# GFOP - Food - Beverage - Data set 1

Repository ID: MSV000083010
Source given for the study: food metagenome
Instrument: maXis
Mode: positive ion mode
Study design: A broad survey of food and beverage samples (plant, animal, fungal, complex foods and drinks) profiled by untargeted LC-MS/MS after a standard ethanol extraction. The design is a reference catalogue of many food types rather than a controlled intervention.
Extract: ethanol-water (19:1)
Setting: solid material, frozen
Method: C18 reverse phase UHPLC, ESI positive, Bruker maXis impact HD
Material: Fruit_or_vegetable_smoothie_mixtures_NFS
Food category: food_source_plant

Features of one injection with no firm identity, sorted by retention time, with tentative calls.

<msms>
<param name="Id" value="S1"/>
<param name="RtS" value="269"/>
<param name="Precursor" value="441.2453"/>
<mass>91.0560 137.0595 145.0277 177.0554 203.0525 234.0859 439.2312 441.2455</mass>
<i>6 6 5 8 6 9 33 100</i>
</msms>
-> Composition C21H38NaO8+; not identified further. A better scan would help confirm this.

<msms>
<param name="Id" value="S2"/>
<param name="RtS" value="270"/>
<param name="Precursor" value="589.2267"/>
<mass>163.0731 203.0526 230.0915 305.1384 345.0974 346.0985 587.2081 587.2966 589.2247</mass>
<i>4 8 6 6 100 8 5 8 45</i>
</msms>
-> Ion formula probably C28H38NaO12+. Confidence 0.66.
Peaks: m/z 163.0731 C8H12NaO2+; m/z 203.0526 C6H12NaO6+; m/z 589.2247 C28H38NaO12+ precursor

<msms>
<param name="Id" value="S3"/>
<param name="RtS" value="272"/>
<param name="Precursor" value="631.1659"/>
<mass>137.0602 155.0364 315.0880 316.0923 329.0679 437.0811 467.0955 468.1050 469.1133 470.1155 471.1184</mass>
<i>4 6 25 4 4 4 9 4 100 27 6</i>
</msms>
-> Ion formula probably C30H31O15+. Confidence 0.67.
Peaks: m/z 137.0602 C8H9O2+; m/z 315.0880 C17H15O6+; m/z 469.1133 C24H21O10+

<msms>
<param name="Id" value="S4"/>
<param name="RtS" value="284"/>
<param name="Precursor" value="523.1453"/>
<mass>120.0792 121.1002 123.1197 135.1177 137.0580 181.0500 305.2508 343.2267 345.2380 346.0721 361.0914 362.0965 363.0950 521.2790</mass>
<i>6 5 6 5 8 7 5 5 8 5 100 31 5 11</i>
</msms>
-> Ion C24H27O13+, likely [M+H]+ of C24H26O13; structure open. Confidence 0.85.
Peaks: m/z 135.1177 C10H15+; m/z 181.0500 C9H9O4+; m/z 361.0914 C18H17O8+

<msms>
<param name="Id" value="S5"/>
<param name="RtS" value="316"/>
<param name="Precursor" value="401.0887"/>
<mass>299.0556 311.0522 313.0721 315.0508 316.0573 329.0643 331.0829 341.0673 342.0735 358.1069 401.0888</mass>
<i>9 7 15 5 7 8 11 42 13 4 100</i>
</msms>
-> Losses from the precursor: C2H4O2 to 341.0673. Formula candidates: C18H17ClF3N2O3+ 0.45.

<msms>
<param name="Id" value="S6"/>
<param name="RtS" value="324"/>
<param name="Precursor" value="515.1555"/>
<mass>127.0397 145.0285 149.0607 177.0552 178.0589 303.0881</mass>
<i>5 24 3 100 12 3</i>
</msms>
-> Ion C26H27O11+, likely [M+H]+ of C26H26O11; structure open. Class: Cinnamic acids and derivatives. Confidence 0.71.
Chance of each structure for C26H28O12 [M+H-H2O]+: COc1cc(C=CC(=O)OC2C(O)C(O)C(O)C(OC(=O)C=Cc3ccc(O)c(OC)c3)C2O)ccc1O (9%); COc1cc(C=CC(=O)OC2C(O)C(O)C(OC(=O)C=Cc3ccc(O)c(OC)c3)C(O)C2O)ccc1O (6%); not listed (85%)
Peaks: m/z 127.0397 C6H7O3+; m/z 145.0285 C9H5O2+; m/z 177.0552 C10H9O3+

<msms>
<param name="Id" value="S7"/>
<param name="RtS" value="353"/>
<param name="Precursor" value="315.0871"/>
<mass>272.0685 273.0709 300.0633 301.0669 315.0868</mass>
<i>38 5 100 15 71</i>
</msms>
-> Tentatively Pilloin, COc1cc(O)c2c(=O)cc(-c3ccc(OC)c(O)c3)oc2c1 (C17H14O6, [M+H]+). Class: Flavonoids. Confidence 0.70.
Chance of each structure for C17H14O6 [M+H]+: Pilloin, COc1cc(O)c2c(=O)cc(-c3ccc(OC)c(O)c3)oc2c1 (70%); Velutin, COc1cc(O)c2c(=O)cc(-c3ccc(O)c(OC)c3)oc2c1 (8%); not listed (22%)
Peaks: m/z 272.0685 C15H12O5+•; m/z 300.0633 C16H12O6+•; m/z 315.0868 C17H15O6+ precursor

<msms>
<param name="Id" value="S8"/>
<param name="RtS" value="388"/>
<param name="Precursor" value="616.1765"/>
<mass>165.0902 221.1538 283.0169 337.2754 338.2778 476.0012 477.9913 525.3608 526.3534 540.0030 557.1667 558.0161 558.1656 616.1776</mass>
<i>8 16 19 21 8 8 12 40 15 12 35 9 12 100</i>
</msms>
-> Not annotated.

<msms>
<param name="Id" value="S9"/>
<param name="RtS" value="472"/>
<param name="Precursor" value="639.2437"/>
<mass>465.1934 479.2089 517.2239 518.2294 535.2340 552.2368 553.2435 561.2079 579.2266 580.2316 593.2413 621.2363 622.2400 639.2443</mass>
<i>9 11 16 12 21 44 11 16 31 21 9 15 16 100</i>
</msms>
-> Ion C35H35N4O8+, likely [M+H]+ of C35H34N4O8; structure open. Class: Tetrapyrroles and derivatives. Confidence 0.93.
Peaks: m/z 518.2294 C29H32N3O6+; m/z 579.2266 C33H31N4O6+; m/z 580.2316 C33H32N4O6+•; m/z 593.2413 C34H33N4O6+; m/z 621.2363 C35H33N4O7+; m/z 639.2443 C35H35N4O8+ precursor

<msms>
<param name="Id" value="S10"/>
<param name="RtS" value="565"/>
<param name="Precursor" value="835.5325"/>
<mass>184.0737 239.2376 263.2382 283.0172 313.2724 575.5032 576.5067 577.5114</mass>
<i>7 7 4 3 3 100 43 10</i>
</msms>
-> A weak lead: PI 34:2, C43H79O13P, [M+H]+. Confidence 0.64.
Peaks: m/z 239.2376 C16H31O+; m/z 575.5032 C37H67O4+

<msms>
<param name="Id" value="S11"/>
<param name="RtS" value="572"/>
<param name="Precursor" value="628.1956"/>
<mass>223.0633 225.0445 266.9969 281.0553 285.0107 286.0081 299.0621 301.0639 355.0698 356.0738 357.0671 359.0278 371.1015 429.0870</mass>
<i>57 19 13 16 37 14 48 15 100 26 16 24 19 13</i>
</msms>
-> Likely siloxane background ion. Confidence 0.95.

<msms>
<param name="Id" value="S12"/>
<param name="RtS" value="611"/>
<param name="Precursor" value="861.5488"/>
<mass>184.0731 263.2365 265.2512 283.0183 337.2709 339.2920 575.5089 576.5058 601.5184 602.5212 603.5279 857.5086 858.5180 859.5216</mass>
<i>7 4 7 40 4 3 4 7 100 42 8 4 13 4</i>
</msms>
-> Ion C45H82O13P+, likely [M+H]+ of C45H81O13P; structure open. Confidence 0.84.
Peaks: m/z 575.5089 C37H67O4+; m/z 601.5184 C39H69O4+

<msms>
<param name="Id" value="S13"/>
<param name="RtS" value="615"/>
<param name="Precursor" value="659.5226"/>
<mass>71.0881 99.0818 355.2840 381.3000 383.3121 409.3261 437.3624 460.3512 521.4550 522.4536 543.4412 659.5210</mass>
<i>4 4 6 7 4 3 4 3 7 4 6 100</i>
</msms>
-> Ion C39H72NaO6+, likely [M+Na]+ of C39H72O6; structure open. Class: Glycerolipids. A better scan would help confirm this. Confidence 0.77.
Peaks: m/z 99.0818 C6H11O+; m/z 521.4550 C31H62NaO4+; m/z 543.4412 C33H60NaO4+; m/z 659.5210 C39H72NaO6+ precursor

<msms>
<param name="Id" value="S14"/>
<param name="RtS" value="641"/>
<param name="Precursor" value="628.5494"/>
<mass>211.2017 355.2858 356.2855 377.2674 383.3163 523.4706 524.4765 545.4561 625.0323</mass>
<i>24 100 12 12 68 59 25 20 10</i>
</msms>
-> Ion formula probably C37H74NO6+.
Peaks: m/z 355.2858 C21H39O4+; m/z 383.3163 C23H43O4+

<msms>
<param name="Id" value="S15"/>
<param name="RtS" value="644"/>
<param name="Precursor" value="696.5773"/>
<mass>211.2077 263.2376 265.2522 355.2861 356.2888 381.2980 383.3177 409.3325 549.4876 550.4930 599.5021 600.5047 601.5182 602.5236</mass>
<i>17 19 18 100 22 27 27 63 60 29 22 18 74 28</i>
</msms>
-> Ion formula probably C41H78NO7+.
Peaks: m/z 211.2077 C14H27O+; m/z 263.2376 C18H31O+; m/z 355.2861 C21H39O4+; m/z 383.3177 C23H43O4+; m/z 409.3325 C25H45O4+; m/z 549.4876 C35H65O4+

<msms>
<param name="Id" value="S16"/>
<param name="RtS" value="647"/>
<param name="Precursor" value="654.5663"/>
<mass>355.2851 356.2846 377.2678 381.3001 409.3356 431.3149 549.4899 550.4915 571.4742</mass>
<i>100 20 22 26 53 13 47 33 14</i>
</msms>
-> Ion formula probably C39H76NO6+.
Peaks: m/z 355.2851 C21H39O4+; m/z 381.3001 C23H41O4+; m/z 549.4899 C35H65O4+

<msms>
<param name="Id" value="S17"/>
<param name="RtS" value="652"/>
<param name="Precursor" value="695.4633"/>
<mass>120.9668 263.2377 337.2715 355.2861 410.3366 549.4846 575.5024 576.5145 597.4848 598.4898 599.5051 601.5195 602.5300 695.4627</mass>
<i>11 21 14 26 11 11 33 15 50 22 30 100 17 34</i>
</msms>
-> Composition C37H69NaO8P+; not identified further. Class: Glycerophospholipids. A better scan would help confirm this. Confidence 0.91.
Peaks: m/z 263.2377 C18H31O+; m/z 337.2715 C19H38NaO3+; m/z 355.2861 C21H39O4+; m/z 575.5024 C35H68NaO4+; m/z 597.4848 C37H66NaO4+; m/z 599.5051 C37H68NaO4+; m/z 695.4627 C37H69NaO8P+ precursor

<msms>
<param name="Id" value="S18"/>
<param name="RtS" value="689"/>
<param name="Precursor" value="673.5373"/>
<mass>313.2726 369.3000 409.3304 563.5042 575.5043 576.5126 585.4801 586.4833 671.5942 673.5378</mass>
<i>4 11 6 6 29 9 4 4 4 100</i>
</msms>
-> Ion C40H74NaO6+, likely [M+Na]+ of C40H74O6; structure open. A better scan would help confirm this. Confidence 0.79.
Peaks: m/z 409.3304 C23H46NaO4+; m/z 673.5378 C40H74NaO6+ precursor

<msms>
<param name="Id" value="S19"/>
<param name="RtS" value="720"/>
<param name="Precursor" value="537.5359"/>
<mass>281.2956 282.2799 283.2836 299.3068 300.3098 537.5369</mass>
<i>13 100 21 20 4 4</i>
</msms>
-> [M+H]+ of C34H68N2O2; a weak lead is N-[2-(hexadecanoylamino)ethyl]hexadecanamide, CCCCCCCCCCCCCCCC(=O)NCCNC(=O)CCCCCCCCCCCCCCC or something close to it. Confidence 0.68.
Chance of each structure for C34H68N2O2 [M+H]+: N-[2-(hexadecanoylamino)ethyl]hexadecanamide, CCCCCCCCCCCCCCCC(=O)NCCNC(=O)CCCCCCCCCCCCCCC (68%); not listed (32%)
Peaks: m/z 281.2956 C18H37N2+; m/z 282.2799 C18H36NO+; m/z 299.3068 C18H39N2O+; m/z 537.5369 C34H69N2O2+ precursor

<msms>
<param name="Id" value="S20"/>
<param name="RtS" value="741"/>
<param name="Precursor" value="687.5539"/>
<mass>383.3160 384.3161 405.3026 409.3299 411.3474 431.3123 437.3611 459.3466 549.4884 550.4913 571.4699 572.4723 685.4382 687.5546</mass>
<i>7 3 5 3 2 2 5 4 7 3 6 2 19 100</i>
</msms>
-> Composition C41H76NaO6+; not identified further. Class: Glycerolipids. Confidence 0.99.
Peaks: m/z 405.3026 C25H41O4+; m/z 409.3299 C23H46NaO4+; m/z 437.3611 C25H50NaO4+; m/z 459.3466 C27H48NaO4+; m/z 571.4699 C35H64NaO4+; m/z 687.5546 C41H76NaO6+ precursor
